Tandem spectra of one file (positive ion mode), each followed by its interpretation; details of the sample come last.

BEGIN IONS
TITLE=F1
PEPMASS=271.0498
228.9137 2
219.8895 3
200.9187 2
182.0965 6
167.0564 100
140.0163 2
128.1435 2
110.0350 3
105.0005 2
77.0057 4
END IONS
Likely siloxane background ion. CE 30.

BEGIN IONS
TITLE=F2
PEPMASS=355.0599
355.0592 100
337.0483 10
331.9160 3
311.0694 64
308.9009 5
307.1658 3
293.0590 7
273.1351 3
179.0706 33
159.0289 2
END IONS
Neutral losses: H2O to 337.0483, CO2 to 311.0694. Tentative formulas, best first: C14H15N2O7S+ (51% of fragment height). Top candidate: [M+H]+ of C14H14N2O7S. Assuming C14H15N2O7S+: peaks explained: 311.0694 C13H15N2O5S+, 293.0590 C13H13N2O4S+, 179.0706 C10H11O3+. CE 15.

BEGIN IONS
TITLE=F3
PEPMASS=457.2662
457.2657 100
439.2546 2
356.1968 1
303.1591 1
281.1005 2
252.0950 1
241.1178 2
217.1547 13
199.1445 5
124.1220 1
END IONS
Tentative formulas, best first: C21H37N4O7+ (65% of fragment height). CE 15.

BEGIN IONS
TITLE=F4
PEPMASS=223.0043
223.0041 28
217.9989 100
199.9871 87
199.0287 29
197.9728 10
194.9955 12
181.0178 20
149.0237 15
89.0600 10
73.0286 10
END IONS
Unknown. CE 20.

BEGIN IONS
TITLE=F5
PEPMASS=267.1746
267.1750 100 C19H23O+ precursor
244.8864 7
225.1279 55 C16H17O+ (loss of C3H6)
207.1174 5 C16H15+ (loss of C3H8O)
201.0065 6
190.0502 7
182.9955 5
133.0863 6
89.0599 5
85.0650 6 C5H9O+
END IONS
Tentative composition C19H23O+. CE 20.

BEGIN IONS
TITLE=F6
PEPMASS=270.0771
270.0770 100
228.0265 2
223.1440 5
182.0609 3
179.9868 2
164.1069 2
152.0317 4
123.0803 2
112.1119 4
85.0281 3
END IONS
Low-mass fragments fit 85.0281 C4H5O2+. CE 20.

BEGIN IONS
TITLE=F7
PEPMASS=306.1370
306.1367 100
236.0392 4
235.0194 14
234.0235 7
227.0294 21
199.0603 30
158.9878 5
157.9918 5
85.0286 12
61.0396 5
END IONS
Low-mass fragments fit 85.0286 C4H5O2+. CE 20.

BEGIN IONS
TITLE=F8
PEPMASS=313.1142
313.1132 34 C12H17N4O6+ precursor
308.9006 13
295.1292 21
247.0829 8 C11H11N4O3+ (loss of CH6O3)
223.0826 15 C9H11N4O3+ (loss of C3H6O3)
208.0429 7
181.0721 100 C7H9N4O2+
178.2267 6
149.0233 8 C8H5O3+
91.0542 10 C7H7+
END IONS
Tentative composition C12H17N4O6+. CE 20.

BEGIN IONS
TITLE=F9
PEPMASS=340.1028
340.1053 9 C15H18NO8+ precursor
325.7906 2
316.9637 3
316.6978 2
312.0302 2
296.0457 3
264.0279 2
253.0027 2
178.2274 2
164.0710 100 C9H10NO2+
END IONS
Ion C15H18NO8+, likely [M+H]+ of C15H17NO8; structure open. This scan alone may not settle the call. CE 20.

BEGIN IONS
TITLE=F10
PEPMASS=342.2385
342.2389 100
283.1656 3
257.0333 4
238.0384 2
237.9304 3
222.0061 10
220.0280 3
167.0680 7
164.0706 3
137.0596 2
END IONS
Tentative composition C17H32N3O4+. This scan alone may not settle the call. CE 20.

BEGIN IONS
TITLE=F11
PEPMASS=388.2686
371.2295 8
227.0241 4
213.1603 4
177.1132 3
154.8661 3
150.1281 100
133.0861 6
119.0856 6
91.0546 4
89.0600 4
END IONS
Low-mass fragments fit 150.1281 C10H16N+, 133.0861 C6H13O3+, 119.0856 C9H11+. CE 20.

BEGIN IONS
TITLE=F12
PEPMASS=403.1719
403.1725 51 C17H27N2O9+ precursor
358.8994 2
227.1394 100 C11H19N2O3+
227.0900 4
209.1283 5 C11H17N2O2+
189.8484 3
178.2258 5
141.0185 4 C6H5O4+
125.9822 2
106.0207 2
END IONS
Tentative composition C17H27N2O9+. CE 20.

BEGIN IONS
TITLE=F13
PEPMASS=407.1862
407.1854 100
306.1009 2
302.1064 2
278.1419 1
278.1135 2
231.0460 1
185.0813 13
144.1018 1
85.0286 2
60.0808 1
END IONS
Low-mass fragments fit 144.1018 C7H14NO2+, 85.0286 C4H5O2+, 60.0808 C3H10N+. Often a marker: 85.0286 (the acylcarnitine marker); isomers are possible. CE 20.

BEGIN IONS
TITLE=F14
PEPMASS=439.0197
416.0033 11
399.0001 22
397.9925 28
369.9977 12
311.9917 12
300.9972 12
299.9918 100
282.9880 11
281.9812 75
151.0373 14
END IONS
Probably not a sample metabolite as such: iron adduct ion, FeC16H17NO10+. CE 20.

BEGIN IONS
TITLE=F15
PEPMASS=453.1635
453.1628 25 C19H25N4O9+ precursor
407.1576 13 C18H23N4O7+ (loss of CH2O2)
389.1461 24 C18H21N4O6+ (loss of CH2O2 + H2O)
371.1361 9 C18H19N4O5+ (loss of CH6O4)
288.0831 19 C10H14N3O7+
281.1138 100 C13H17N2O5+
277.0693 7
235.1082 20 C12H15N2O3+
166.0867 19 C9H12NO2+
120.0811 9 C8H10N+
END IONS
Ion C19H25N4O9+, likely [M+H]+ of C19H24N4O9; structure open. This scan alone may not settle the call. CE 20.
Possible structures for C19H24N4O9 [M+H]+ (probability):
- NC(CC(=O)O)C(=O)NCC(=O)NC(CC(=O)O)C(=O)NC(Cc1ccccc1)C(=O)O (in silico), p=11%
- none of these, p=89%

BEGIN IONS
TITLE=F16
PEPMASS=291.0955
291.0955 100 C12H16N2NaO5+ precursor
274.0688 3 C12H13NNaO5+ (loss of NH3)
273.0422 1
248.9008 1
END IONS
Tentative composition C12H16N2NaO5+. This scan alone may not settle the call. CE 10.

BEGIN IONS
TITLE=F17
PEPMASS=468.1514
468.1515 14 C21H26NO11+ precursor
388.9988 7
307.0266 13
292.1187 100 C15H18NO5+
218.9949 6
178.2267 15
154.0867 46 C8H12NO2+
136.0762 19 C8H10NO+
121.0288 6 C7H5O2+
114.0665 5
END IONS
Ion C21H26NO11+, likely [M+H]+ of C21H25NO11; structure open. CE 25.

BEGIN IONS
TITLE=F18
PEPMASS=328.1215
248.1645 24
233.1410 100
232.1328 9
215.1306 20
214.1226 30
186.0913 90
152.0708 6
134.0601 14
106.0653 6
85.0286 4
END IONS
Neutral losses: SO3 to 248.1645. Tentative formulas, best first: C15H22NO5S+ (90% of fragment height). Top candidate: [M+H]+ of C15H21NO5S. Assuming C15H22NO5S+: peaks explained: 248.1645 C15H22NO2+, 232.1328 C14H18NO2+, 214.1226 C14H16NO+, 186.0913 C12H12NO+, 152.0708 C8H10NO2+, 134.0601 C8H8NO+, 106.0653 C7H8N+, 85.0286 C4H5O2+. CE 60.

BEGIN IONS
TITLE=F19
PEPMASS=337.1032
161.0711 100 C9H9N2O+
134.0603 1
END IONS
Tentative composition C15H17N2O7+. CE 50.

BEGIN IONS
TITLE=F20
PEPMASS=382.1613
130.0499 12 C5H8NO3+
126.0551 15 C6H8NO2+
125.0712 38 C6H9N2O+
120.0810 100 C8H10N+
98.0603 33 C5H8NO+
84.0447 21 C4H6NO+
74.0602 47 C3H8NO+
70.0289 26 C3H4NO+
56.9649 11
56.0496 14 C3H6N+
END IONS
Ion C17H24N3O7+, likely [M+H]+ of C17H23N3O7; structure open. CE 60.

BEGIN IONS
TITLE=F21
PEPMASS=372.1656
178.1227 100 C11H16NO+
163.0993 6
150.0916 11 C9H12NO+
136.1119 6 C9H14N+
112.0393 12 C5H6NO2+
110.0966 22 C7H12N+
108.0807 8 C7H10N+
91.0542 6 C7H7+
79.0542 6 C6H7+
56.9650 20
END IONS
Ion C17H26NO8+, likely [M+H]+ of C17H25NO8; structure open. CE 80.

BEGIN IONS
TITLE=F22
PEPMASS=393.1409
232.0715 14 C11H10N3O3+
214.0609 24 C11H8N3O2+
188.0816 35 C10H10N3O+
170.0712 25 C10H8N3+
133.0759 13 C8H9N2+
131.0604 11 C8H7N2+
119.0015 16
91.0542 15 C7H7+
69.0333 11 C4H5O+
56.9649 100
END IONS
Ion C17H21N4O7+, likely [M+H]+ of C17H20N4O7; structure open. Class: Pteridines and derivatives. This scan alone may not settle the call. CE 80.

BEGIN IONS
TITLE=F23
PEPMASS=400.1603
144.0653 17 C6H10NO3+
116.0703 10 C5H10NO2+
98.0601 86 C5H8NO+
95.0491 14 C6H7O+
91.0540 17 C7H7+
88.0394 100 C3H6NO2+
82.0653 25 C5H8N+
80.0493 10 C5H6N+
70.0650 12 C4H8N+
56.9649 25
END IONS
Tentative composition C18H26NO9+. CE 80.

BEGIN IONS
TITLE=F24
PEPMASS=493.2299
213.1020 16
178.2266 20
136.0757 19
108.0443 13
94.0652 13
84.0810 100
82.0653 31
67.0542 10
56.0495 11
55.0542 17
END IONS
Low-mass fragments fit 136.0757 C8H10NO+, 108.0443 C6H6NO+, 94.0652 C6H8N+, 84.0810 C5H10N+, 82.0653 C5H8N+, 67.0542 C5H7+, 56.0495 C3H6N+, 55.0542 C4H7+. Often a marker: 136.0757 (tyrosine immonium), 84.0810 (lysine or pipecolate immonium); isomers are possible. Tentative formulas, best first: C23H33N4O8+ (94% of fragment height). CE 80.

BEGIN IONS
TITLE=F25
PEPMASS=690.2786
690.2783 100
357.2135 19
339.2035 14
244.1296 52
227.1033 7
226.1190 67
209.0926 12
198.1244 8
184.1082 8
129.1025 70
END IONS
Low-mass fragments fit 129.1025 C6H13N2O+. CE 20.

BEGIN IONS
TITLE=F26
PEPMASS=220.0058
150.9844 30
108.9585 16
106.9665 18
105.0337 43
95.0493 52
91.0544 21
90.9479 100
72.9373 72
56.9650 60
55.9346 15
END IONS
No annotation. CE 50.

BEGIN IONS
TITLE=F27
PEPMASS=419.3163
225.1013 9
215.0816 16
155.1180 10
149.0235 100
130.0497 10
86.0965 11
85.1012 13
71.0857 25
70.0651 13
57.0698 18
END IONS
Low-mass fragments fit 155.1180 C8H15N2O+, 130.0497 C5H8NO3+, 86.0965 C5H12N+, 85.1012 C6H13+, 71.0857 C5H11+, 70.0651 C4H8N+, 57.0698 C4H9+. CE 50.

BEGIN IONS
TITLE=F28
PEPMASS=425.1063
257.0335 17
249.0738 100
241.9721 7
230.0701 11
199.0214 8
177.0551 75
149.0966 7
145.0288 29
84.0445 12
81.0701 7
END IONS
Neutral losses: C6H8O6 to 249.0738. Low-mass fragments fit 149.0966 C10H13O+, 84.0445 C4H6NO+, 81.0701 C6H9+. CE 40.

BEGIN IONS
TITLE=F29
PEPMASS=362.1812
199.0278 14
186.0573 11
135.0076 9
126.0550 27 C6H8NO2+
117.0182 17 C4H5O4+
116.9971 11
85.0650 7 C5H9O+
85.0286 100 C4H5O2+
67.0545 25 C5H7+
60.0808 11 C3H10N+
END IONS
Tentative composition C16H28NO8+. CE 50.

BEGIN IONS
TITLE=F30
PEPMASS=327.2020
252.9114 8
234.0408 8
233.0355 12
177.0549 8
152.0707 8
133.0863 8 C6H13O3+
98.9846 25
89.0600 100 C4H9O2+
85.0285 12 C4H5O2+
84.0445 7
END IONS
Tentatively heptaethylene glycol, OCCOCCOCCOCCOCCOCCOCCO (C14H30O8, [M+H]+). CE 40.
Possible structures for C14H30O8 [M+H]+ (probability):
- heptaethylene glycol, OCCOCCOCCOCCOCCOCCOCCO, p=62%
- none of these, p=38%

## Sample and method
Source given for the study: Homo sapiens
Title: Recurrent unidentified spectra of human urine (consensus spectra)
